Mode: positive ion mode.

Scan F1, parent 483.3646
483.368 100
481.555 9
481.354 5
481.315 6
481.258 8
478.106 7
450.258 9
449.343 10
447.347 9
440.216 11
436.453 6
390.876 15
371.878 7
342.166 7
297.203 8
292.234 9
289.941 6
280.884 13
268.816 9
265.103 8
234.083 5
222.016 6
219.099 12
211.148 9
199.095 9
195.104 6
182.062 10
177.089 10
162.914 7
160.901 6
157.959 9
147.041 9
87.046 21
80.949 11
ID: Best ion formula, uncertain: C26H52NaO6+. This ion alone may not settle the call. Observed at 580 s.

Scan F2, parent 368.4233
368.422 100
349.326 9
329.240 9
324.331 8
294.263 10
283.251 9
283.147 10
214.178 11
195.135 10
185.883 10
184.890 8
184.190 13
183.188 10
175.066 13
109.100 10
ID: Best ion formula, uncertain: C25H54N+. A better scan would help confirm this. Observed at 581 s.

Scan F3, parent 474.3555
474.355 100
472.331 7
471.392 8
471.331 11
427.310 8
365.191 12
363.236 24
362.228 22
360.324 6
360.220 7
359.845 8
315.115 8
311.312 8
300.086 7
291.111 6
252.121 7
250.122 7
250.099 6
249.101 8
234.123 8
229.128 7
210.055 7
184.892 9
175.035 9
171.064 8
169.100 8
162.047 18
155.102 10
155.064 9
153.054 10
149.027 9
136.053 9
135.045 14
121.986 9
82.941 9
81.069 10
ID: Best ion formula, uncertain: C29H48NO4+. A better scan would help confirm this. Observed at 586 s.

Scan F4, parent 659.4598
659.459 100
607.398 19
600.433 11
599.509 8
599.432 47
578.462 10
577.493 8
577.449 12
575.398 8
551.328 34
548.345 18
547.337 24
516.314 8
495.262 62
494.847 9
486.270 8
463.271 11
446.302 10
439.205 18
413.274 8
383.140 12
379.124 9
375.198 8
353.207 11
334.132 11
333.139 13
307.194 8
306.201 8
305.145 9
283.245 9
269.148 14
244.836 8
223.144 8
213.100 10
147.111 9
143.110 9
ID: Best ion formula, uncertain: C36H64N2NaO7+. A better scan would help confirm this. Observed at 587 s.

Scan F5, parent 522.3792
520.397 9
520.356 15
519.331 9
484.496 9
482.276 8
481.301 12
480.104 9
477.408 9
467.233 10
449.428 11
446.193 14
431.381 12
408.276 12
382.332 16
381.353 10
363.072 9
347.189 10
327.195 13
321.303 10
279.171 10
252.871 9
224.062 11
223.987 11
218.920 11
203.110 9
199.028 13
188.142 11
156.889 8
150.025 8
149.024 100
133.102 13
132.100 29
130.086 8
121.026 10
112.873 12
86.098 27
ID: Best ion formula, uncertain: C30H52NO6+. Observed at 594 s.

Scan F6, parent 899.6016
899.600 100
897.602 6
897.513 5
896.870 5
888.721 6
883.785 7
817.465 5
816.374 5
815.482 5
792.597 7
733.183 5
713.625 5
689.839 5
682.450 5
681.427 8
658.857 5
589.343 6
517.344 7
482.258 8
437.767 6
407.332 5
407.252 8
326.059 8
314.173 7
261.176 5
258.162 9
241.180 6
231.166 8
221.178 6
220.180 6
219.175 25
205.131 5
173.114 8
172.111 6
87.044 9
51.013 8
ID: Best ion formula, uncertain: C56H83O9+. This ion alone may not settle the call. Observed at 608 s.

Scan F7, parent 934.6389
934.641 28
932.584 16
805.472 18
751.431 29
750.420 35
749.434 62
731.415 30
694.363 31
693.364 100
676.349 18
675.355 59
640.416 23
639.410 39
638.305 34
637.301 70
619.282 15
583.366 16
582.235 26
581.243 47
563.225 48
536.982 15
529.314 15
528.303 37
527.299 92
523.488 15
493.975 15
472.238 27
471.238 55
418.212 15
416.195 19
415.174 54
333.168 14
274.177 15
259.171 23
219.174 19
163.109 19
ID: Best ion formula, uncertain: C56H88NO10+. This ion alone may not settle the call. (p = 0.72). Observed at 609 s.
Fragment ions: 219.174 = C15H23O+ | 333.168 = C19H25O5+ | 415.174 = C23H27O7+ | 471.238 = C27H35O7+ | 523.488 = C37H63O+ | 527.299 = C31H43O7+ | 529.314 = C31H45O7+ | 582.235 = C31H36NO10+ | 637.301 = C36H45O10+ | 639.410 = C35H59O10+ | 640.416 = C38H58NO7+ | 693.364 = C40H53O10+ | 750.420 = C43H60NO10+ | 934.641 = precursor

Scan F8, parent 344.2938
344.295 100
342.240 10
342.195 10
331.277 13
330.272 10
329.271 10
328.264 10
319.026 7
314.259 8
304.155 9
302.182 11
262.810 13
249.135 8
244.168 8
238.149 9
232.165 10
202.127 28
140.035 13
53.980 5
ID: Best ion formula, uncertain: C23H38NO+. A better scan would help confirm this. Observed at 618 s.

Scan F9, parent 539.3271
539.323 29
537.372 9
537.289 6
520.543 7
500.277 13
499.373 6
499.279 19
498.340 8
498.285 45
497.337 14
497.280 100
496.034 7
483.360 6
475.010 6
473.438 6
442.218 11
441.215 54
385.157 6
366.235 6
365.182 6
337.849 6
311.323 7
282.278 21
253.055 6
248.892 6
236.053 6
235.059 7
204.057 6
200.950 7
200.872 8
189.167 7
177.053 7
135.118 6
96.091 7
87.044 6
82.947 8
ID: Likely formula C31H49O4P ([M+Na]+, ion C31H49NaO4P+). Likely class: Organic phosphoric acids and derivatives. This ion alone may not settle the call. (p = 0.87). Observed at 624 s.
Fragment ions: 365.182 = C18H31NaO4P+ | 441.215 = C24H35NaO4P+ loss of C7H14 | 497.280 = C28H43NaO4P+ loss of C3H6 | 539.323 = precursor

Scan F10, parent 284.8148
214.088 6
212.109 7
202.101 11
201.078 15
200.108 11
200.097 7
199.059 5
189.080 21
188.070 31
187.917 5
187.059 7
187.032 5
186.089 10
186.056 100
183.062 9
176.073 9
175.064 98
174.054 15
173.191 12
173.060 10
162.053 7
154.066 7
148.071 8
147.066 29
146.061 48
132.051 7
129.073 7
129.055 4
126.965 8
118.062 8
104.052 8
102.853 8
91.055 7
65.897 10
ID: Unknown. Observed at 625 s.

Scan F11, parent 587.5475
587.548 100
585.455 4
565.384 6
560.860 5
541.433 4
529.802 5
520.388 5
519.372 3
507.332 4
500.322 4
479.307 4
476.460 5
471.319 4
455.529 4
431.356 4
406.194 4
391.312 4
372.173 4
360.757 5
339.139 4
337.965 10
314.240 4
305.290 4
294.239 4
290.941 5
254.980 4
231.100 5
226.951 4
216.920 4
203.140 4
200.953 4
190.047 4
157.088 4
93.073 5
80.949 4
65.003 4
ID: Best ion formula, uncertain: C36H72N2NaO2+. This ion alone may not settle the call. Observed at 629 s.

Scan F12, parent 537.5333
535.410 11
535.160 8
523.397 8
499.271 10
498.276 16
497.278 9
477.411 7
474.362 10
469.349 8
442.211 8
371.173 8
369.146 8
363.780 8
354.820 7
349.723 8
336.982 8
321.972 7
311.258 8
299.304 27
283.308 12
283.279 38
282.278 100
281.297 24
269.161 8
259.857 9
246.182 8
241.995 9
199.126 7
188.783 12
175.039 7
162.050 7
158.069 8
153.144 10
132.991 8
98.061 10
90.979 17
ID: Best ion formula, uncertain: C34H69N2O2+. A better scan would help confirm this. (p = 0.84). Observed at 630 s.
Ranked candidates for C34H68N2O2 [M+H]+: N-[2-(hexadecanoylamino)ethyl]hexadecanamide, CCCCCCCCCCCCCCCC(=O)NCCNC(=O)CCCCCCCCCCCCCCC: 15% | 2-hexyl-N-[2-(2-hexyldecanoylamino)ethyl]decanamide, CCCCCCCCC(CCCCCC)C(=O)NCCNC(=O)C(CCCCCC)CCCCCCCC: 3% | not listed: 82%
Fragment ions: 98.061 = C5H8NO+ | 282.278 = C18H36NO+ | 283.308 = C18H39N2+ | 299.304 = C18H39N2O+

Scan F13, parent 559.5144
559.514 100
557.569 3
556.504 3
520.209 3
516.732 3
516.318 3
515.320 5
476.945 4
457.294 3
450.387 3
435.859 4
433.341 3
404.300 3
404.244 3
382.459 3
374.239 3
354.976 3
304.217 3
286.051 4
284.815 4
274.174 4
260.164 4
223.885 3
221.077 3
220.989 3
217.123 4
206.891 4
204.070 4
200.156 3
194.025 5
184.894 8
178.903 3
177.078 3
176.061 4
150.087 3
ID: Best ion formula, uncertain: C34H68N2NaO2+. This ion alone may not settle the call. Observed at 631 s.

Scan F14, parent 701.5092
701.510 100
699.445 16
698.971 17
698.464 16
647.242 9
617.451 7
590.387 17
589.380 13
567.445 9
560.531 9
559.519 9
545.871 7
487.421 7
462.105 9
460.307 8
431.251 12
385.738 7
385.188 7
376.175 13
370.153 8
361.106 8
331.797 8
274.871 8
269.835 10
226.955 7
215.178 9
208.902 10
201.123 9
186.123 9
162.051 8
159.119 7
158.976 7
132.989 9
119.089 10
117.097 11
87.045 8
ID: Best ion formula, uncertain: C39H74O8P+. This ion alone may not settle the call. Observed at 636 s.

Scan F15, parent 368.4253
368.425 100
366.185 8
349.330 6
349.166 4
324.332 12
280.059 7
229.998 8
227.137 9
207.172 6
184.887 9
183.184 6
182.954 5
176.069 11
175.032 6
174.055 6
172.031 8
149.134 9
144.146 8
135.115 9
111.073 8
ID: Ion formula C25H54N+; adduct and structure open. A better scan would help confirm this. Observed at 644 s.

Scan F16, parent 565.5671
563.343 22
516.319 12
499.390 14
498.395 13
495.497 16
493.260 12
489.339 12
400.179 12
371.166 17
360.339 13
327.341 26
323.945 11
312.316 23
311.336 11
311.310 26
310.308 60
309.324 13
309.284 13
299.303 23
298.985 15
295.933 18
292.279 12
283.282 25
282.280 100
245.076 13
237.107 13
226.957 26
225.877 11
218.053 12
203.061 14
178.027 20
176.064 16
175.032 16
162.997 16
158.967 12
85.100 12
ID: Best ion formula, uncertain: C36H73N2O2+. Some main peaks are unassigned, so the spectrum may be mixed. Observed at 653 s.

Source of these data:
Species named by the depositors: Homo sapiens
Mass spectrometer: maXis
Preparation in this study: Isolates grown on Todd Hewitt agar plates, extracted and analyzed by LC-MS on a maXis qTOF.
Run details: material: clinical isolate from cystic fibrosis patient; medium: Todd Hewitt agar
Study: CF Strains Todd Hewitt Agar
MassIVE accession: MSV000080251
